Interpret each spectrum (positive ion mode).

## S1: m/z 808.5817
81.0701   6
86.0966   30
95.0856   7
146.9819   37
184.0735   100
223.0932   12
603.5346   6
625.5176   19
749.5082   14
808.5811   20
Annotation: Tentative composition C44H84NNaO8P+. Likely class: Glycerophospholipids. A better scan would help confirm this. It comes off at 567 s.
Assigned peaks: 808.5811 C44H84NNaO8P+ (precursor); 749.5082 C41H75NaO8P+ (loss of C3H9N); 146.9819 C2H5NaO4P+; 95.0856 C7H11+; 86.0966 C5H12N+; 81.0701 C6H9+

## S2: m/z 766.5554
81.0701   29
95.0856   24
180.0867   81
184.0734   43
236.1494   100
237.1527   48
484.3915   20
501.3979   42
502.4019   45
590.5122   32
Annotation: Small ions: 95.0856 C7H11+, 81.0701 C6H9+. It comes off at 566 s.

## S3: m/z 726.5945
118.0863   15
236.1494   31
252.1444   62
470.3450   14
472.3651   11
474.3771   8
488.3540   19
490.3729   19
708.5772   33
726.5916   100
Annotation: Small ions: 118.0863 C5H12NO2+. It comes off at 570 s.

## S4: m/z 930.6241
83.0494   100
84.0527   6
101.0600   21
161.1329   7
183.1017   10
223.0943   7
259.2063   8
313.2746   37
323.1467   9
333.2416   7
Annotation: Small ions: 161.1329 C12H17+, 101.0600 C5H9O2+, 83.0494 C5H7O+. It comes off at 565 s.

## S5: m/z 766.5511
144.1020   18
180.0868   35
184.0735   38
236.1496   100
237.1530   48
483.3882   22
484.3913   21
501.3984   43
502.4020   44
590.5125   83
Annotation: Small ions: 144.1020 C7H14NO2+. It comes off at 568 s.

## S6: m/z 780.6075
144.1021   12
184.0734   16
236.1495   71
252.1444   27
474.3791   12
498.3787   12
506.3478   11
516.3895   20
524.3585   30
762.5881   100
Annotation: Small ions: 144.1021 C7H14NO2+. It comes off at 565 s.

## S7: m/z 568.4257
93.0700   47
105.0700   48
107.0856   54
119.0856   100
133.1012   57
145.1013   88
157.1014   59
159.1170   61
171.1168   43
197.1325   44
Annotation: Small ions: 171.1168 C13H15+, 159.1170 C12H15+, 157.1014 C12H13+, 145.1013 C11H13+, 133.1012 C10H13+, 119.0856 C9H11+, 107.0856 C8H11+, 105.0700 C8H9+, 93.0700 C7H9+. It comes off at 566 s.

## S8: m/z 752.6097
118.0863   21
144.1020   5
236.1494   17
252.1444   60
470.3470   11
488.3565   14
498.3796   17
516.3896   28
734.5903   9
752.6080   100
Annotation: Small ions: 144.1020 C7H14NO2+, 118.0863 C5H12NO2+. It comes off at 568 s.

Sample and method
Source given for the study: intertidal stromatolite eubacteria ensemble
Mass spectrometer: Q Exactive
Preparation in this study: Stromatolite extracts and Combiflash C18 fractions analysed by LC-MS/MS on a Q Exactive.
Setting: intertidal pool
Material: stromatolite
Flag: 10
Data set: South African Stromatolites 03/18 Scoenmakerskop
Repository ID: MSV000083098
